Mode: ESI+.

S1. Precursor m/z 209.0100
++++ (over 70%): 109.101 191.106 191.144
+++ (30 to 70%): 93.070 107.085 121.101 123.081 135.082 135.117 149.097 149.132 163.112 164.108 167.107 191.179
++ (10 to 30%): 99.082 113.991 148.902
Formula: undetermined. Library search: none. RT 1203 s.

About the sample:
Species: Mus musculus
Acquired on: LTQ Orbitrap Velos
Run details: time: 2 days; method: lipidomics LC-MS/MS positive mode, LTQ Orbitrap Velos; material: lung
Project: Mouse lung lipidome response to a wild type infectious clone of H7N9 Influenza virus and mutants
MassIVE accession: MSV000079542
